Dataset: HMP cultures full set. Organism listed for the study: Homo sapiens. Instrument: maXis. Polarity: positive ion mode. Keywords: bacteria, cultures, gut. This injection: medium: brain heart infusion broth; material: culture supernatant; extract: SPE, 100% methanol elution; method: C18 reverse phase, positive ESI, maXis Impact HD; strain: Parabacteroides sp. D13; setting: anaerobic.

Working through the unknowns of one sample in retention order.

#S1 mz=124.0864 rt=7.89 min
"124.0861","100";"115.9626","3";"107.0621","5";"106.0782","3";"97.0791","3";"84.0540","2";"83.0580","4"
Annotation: Ion formula C6H10N3+; adduct and structure open. A better scan would help confirm this.

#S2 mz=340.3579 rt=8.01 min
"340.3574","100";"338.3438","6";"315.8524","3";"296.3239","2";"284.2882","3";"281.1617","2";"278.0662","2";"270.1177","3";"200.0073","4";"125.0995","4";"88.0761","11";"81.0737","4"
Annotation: Best ion formula, uncertain: C22H46NO+. A better scan would help confirm this.

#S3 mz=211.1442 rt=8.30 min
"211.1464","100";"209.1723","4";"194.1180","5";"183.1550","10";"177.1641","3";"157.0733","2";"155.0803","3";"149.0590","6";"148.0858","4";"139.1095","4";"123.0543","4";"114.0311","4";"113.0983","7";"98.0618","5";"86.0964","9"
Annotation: Mass differences fit NH3 to 194.1180, C4H8 to 155.0803. Fragments with one fitting formula: 86.0964 C5H12N+. Often a marker: 86.0964 (leucine or isoleucine immonium); isomers are possible.

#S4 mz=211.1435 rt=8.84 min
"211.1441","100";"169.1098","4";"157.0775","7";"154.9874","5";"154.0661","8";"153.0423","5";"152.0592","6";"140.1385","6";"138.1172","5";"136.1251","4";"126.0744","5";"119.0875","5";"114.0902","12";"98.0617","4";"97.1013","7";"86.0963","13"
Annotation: Best ion formula, uncertain: C11H19N2O2+.

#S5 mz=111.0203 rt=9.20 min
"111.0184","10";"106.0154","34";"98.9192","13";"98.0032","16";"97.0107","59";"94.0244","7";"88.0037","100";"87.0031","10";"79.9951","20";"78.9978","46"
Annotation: Ion formula C2H8O3P+; adduct and structure open. A better scan would help confirm this. Much of the strong signal is not assigned to this ion.

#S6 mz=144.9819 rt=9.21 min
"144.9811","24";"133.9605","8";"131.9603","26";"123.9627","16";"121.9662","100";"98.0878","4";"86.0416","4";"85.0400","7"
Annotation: Reads as inorganic or metal-containing ion. Estimated probability 0.80.

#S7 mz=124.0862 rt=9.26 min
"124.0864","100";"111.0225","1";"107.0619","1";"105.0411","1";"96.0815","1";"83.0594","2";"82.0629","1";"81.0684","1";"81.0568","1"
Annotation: Ion formula C6H10N3+; adduct and structure open. A better scan would help confirm this.

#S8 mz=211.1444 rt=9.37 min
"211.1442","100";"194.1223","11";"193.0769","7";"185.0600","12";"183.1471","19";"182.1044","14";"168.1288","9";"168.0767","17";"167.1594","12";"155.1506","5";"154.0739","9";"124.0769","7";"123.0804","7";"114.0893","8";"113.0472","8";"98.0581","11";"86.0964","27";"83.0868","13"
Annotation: Ion formula C11H19N2O2+; adduct and structure open.

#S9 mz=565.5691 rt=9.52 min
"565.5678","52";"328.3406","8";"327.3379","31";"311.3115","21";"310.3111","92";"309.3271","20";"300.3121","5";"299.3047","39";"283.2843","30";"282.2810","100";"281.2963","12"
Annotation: Ion formula C36H73N2O2+; adduct and structure open. A better scan would help confirm this.

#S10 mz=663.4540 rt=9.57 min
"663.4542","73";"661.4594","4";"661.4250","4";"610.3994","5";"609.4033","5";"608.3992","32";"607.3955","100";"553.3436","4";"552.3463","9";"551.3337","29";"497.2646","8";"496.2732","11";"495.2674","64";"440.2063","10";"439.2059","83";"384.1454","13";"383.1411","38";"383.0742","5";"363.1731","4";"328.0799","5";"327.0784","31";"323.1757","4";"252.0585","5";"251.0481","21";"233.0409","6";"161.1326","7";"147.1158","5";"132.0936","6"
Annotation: [M+H]+ of C42H63O4P, probably Tris(2,4-di-tert-butylphenyl)phosphate, CC(C)(C)c1ccc(OP(=O)(Oc2ccc(C(C)(C)C)cc2C(C)(C)C)Oc2ccc(C(C)(C)C)cc2C(C)(C)C)c(C(C)(C)C)c1.

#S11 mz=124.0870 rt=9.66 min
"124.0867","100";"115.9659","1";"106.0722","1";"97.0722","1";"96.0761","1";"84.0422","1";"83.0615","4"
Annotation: Best ion formula, uncertain: C6H10N3+.

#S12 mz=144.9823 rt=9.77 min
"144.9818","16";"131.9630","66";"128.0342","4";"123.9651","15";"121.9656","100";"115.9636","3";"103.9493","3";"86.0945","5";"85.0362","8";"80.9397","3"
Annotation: Reads as inorganic or metal-containing ion. Estimated probability 0.80.

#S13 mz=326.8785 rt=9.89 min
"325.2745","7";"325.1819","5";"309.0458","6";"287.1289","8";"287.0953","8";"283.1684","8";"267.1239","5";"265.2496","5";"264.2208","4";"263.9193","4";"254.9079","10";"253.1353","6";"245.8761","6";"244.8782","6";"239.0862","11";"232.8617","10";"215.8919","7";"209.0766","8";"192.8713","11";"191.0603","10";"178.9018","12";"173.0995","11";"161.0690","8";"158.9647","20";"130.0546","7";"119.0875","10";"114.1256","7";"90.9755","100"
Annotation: Likely salt cluster ion: C2H4O4Cl2F3Na3K+. A better scan would help confirm this. Estimated probability 0.93.

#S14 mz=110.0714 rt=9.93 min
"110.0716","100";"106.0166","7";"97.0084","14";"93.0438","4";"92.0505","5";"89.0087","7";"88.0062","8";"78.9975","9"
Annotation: Ion formula C5H8N3+; adduct and structure open. A better scan would help confirm this.

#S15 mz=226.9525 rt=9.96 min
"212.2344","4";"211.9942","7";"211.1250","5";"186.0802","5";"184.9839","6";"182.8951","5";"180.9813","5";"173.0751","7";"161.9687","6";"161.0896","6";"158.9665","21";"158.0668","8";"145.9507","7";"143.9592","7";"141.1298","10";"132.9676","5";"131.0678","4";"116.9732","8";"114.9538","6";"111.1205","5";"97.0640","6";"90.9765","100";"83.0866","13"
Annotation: Likely salt cluster ion: C3H3O6Na4+. A better scan would help confirm this. Estimated probability 0.95.

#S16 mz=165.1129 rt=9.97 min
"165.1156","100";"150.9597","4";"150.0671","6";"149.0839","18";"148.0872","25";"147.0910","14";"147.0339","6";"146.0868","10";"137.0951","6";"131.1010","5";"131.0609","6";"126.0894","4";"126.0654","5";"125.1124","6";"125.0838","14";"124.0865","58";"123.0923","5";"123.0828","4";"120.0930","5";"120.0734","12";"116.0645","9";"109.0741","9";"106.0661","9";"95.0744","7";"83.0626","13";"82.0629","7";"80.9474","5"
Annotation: Fragments with one fitting formula: 124.0865 C6H10N3+.

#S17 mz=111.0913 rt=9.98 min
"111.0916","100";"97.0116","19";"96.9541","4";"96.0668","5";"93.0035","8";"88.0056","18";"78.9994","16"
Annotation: Ion formula C6H11N2+; adduct and structure open. A better scan would help confirm this.

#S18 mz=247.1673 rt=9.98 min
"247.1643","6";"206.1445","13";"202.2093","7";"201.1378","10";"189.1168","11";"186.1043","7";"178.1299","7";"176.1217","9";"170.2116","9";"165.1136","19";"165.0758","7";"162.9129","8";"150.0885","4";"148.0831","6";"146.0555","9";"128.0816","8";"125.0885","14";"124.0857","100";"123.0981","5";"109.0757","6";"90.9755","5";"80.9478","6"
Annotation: Ion formula C12H19N6+; adduct and structure open. A better scan would help confirm this. Estimated probability 0.96.
Peak formulas, by exact mass: 247.1643 = C12H19N6+ (precursor); 165.1136 = C8H13N4+ loss of C4H6N2; 124.0857 = C6H10N3+ loss of C6H9N3; 109.0757 = C6H9N2+ loss of C6H10N4

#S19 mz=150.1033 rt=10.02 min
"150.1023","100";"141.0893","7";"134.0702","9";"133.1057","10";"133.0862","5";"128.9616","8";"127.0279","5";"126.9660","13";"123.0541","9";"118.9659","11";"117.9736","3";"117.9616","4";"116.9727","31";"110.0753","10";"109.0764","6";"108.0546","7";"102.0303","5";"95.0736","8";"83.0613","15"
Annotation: Ion formula C8H12N3+; adduct and structure open. A better scan would help confirm this.
